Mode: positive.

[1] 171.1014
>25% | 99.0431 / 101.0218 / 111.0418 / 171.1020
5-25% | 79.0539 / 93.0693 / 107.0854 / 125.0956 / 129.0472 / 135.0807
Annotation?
Best ion formula, uncertain: C9H15O3+. A better scan would help confirm this. RT = 3.9 min

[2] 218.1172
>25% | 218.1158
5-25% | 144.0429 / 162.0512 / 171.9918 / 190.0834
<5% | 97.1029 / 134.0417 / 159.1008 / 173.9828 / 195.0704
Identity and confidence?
Best ion formula, uncertain: C13H16NO2+. RT = 3.9 min

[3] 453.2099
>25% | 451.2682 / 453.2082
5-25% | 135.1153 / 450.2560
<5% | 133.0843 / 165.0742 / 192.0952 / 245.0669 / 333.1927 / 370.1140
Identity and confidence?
Best ion formula, uncertain: C21H34NaO9+. This ion alone may not settle the call. RT = 4.0 min

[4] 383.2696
>25% | 192.1382 [C12H18NO+]
5-25% | 119.0486 [C8H7O+ (piece *C(=O)c1cccc(C)c1)] / 193.1414
<5% | 120.0520 / 194.1437
Best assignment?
[2M+H]+ of C12H17NO, probably DEET, CCN(CC)C(=O)c1cccc(C)c1. Class: Benzene and substituted derivatives. This ion alone may not settle the call. RT = 4.0 min

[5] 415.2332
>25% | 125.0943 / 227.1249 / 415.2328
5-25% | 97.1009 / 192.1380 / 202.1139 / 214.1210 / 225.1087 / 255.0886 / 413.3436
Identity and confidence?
Best ion formula, uncertain: C21H35O8+. A better scan would help confirm this. RT = 4.1 min

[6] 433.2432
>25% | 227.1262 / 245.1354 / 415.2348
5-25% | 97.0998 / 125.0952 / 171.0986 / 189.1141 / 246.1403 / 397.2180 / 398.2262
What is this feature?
Best ion formula, uncertain: C21H37O9+. A better scan would help confirm this. RT = 4.1 min

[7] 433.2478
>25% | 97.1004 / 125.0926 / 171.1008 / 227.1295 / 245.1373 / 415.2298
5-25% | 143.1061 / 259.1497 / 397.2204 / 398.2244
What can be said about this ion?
Small ions: 171.1008 C9H15O3+, 143.1061 C8H15O2+, 97.1004 C7H13+. RT = 4.2 min

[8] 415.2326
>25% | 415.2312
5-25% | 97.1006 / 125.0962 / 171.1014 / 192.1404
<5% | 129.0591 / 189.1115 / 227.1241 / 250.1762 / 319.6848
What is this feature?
Best ion formula, uncertain: C21H35O8+. RT = 4.2 min

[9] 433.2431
>25% | 125.0950 [C8H13O+] / 227.1258 [C12H19O4+] / 245.1373 [C12H21O5+] / 397.2178 / 415.2312 [C21H35O8+ (loss of H2O)]
5-25% | 171.1002 [C9H15O3+] / 189.1128 / 228.1298 / 398.2239 / 416.2359
Identity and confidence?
Best ion formula, uncertain: C21H37O9+. A better scan would help confirm this. RT = 4.2 min

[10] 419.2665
>25% | 214.1178 [C9H16N3O3+] / 228.1364 [C15H18NO+]
5-25% | 147.1141 / 192.1350 / 217.0788 / 229.1418 / 347.1830 [C18H25N3O4+•] / 365.2371 / 403.2819 / 417.2513
Annotation?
Best ion formula, uncertain: C22H35N4O4+. A better scan would help confirm this. RT = 4.3 min

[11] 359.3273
>25% | 240.2318 [C15H30NO+] / 359.3271 [C20H43N2O3+ (precursor)]
5-25% | 241.2346
<5% | 105.0323 / 127.0732 / 172.0459 / 195.0992 / 280.2693 / 288.1049 / 307.1934
Which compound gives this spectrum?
[M]+ of C20H43N2O3; a weak lead is CCCCCCCCCCCC(=O)NCCC[N+](C)(C)CC(O)CO or something close to it. Class: Fatty Acyls. A better scan would help confirm this. RT = 4.4 min.
Possible structures for C20H43N2O3 [M]+ (probability): CCCCCCCCCCCC(=O)NCCC[N+](C)(C)CC(O)CO: 69%; not listed: 31%

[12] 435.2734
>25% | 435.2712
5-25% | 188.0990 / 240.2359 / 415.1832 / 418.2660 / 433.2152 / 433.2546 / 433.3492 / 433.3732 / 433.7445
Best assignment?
Best ion formula, uncertain: C23H40NaO6+. A better scan would help confirm this. RT = 4.4 min

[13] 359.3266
>25% | 240.2315 [C15H30NO+] / 359.3268 [C20H43N2O3+ (precursor)]
5-25% | 241.2348
<5% | 120.1013 / 183.1744
What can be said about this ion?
[M]+ of C20H43N2O3; probably CCCCCCCCCCCC(=O)NCCC[N+](C)(C)CC(O)CO or a near isomer. Class: Fatty Acyls. RT = 4.4 min.
Possible structures for C20H43N2O3 [M]+ (probability): CCCCCCCCCCCC(=O)NCCC[N+](C)(C)CC(O)CO: 74%; not listed: 26%

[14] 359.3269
>25% | 240.2316 [C15H30NO+] / 359.3265 [C20H43N2O3+ (precursor)]
5-25% | 241.2345
<5% | 120.1007 / 183.1752
What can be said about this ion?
[M]+ of C20H43N2O3; probably CCCCCCCCCCCC(=O)NCCC[N+](C)(C)CC(O)CO or a near isomer. RT = 4.4 min.
Possible structures for C20H43N2O3 [M]+ (probability): CCCCCCCCCCCC(=O)NCCC[N+](C)(C)CC(O)CO: 74%; not listed: 26%

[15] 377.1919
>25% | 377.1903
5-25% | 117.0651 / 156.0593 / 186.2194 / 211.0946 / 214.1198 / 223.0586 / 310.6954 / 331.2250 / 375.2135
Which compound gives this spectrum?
Best ion formula, uncertain: C19H30NaO6+. This ion alone may not settle the call. RT = 4.5 min

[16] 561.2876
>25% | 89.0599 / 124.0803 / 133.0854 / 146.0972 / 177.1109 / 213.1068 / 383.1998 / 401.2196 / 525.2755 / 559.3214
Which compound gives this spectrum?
Small ions: 133.0854 C6H13O3+, 89.0599 C4H9O2+. RT = 4.5 min

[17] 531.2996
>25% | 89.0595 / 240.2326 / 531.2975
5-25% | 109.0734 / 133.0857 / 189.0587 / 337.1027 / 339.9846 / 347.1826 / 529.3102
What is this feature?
Small ions: 133.0857 C6H13O3+, 89.0595 C4H9O2+. RT = 4.6 min

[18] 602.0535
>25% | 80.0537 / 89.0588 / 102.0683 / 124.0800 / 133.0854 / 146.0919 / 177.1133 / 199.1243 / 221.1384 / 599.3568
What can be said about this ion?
Small ions: 133.0854 C6H13O3+, 89.0588 C4H9O2+. RT = 4.6 min

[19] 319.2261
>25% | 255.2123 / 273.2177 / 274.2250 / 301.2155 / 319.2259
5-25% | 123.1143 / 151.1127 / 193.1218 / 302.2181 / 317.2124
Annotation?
Ion formula C20H31O3+; adduct and structure open. A better scan would help confirm this. RT = 4.6 min

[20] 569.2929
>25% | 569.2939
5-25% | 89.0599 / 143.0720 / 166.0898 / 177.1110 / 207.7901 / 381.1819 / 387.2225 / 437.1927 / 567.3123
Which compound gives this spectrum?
Small ions: 89.0599 C4H9O2+. RT = 4.6 min

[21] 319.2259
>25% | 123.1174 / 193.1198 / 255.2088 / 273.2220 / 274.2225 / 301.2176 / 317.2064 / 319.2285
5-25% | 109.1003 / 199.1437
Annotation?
Neutral losses: CH2O2 + H2O to 255.2088. Small ions: 109.1003 C8H13+. RT = 4.6 min

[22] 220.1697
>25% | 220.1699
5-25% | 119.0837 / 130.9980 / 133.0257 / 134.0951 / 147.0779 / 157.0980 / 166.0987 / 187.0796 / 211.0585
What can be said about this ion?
Best ion formula, uncertain: C14H22NO+. This spectrum alone may not be enough to confirm it. RT = 4.7 min

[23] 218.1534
>25% | 119.0484 [C8H7O+ (loss of C6H13N)] / 218.1528 [C14H20NO+ (precursor)]
5-25% | 164.1065 [C10H14NO+ (loss of C4H6)]
<5% | 118.0649 [C8H8N+] / 120.0511 / 128.9947 / 147.0812 / 165.1078 / 191.0211 / 216.1425
Identity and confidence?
Likely formula C14H19NO ([M+H]+, ion C14H20NO+). A better scan would help confirm this. RT = 4.7 min

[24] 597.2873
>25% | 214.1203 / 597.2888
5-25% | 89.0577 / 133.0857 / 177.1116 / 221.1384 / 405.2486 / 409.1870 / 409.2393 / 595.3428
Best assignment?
Small ions: 133.0857 C6H13O3+. RT = 4.7 min

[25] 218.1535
>25% | 218.1531 [C14H20NO+ (precursor)]
5-25% | 119.0485 [C8H7O+ (loss of C6H13N)] / 164.1065 [C10H14NO+ (loss of C4H6)]
<5% | 91.0536 [C7H7+] / 118.0650 [C8H8N+] / 120.0515 / 146.0967 / 165.1094 / 193.0353 / 194.1072
What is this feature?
Likely formula C14H19NO ([M+H]+, ion C14H20NO+). A better scan would help confirm this. RT = 4.8 min

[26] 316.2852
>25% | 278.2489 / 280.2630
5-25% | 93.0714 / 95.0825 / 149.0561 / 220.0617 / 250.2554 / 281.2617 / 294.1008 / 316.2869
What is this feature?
Best ion formula, uncertain: C18H38NO3+. RT = 4.8 min

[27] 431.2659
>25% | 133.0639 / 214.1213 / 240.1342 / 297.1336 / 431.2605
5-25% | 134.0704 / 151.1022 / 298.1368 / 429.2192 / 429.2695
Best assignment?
Small ions: 134.0704 C7H8N3+. RT = 4.8 min

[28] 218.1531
>25% | 119.0487 [C8H7O+ (loss of C6H13N)] / 218.1536 [C14H20NO+ (precursor)]
5-25% | 164.1055 [C10H14NO+ (loss of C4H6)]
<5% | 87.0441 / 118.0620 / 120.0522 / 146.1030 / 147.0831 / 155.0917 / 165.1115
Best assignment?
Likely formula C14H19NO ([M+H]+, ion C14H20NO+). A better scan would help confirm this. RT = 4.8 min

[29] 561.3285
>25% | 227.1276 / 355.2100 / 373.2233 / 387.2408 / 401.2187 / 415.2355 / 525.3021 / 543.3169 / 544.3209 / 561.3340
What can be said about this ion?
Best ion formula, uncertain: C28H49O11+. A better scan would help confirm this. RT = 4.8 min

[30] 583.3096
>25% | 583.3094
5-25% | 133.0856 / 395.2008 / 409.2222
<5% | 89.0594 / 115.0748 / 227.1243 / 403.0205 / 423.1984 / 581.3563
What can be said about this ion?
Small ions: 133.0856 C6H13O3+, 115.0748 C6H11O2+, 89.0594 C4H9O2+. RT = 4.8 min
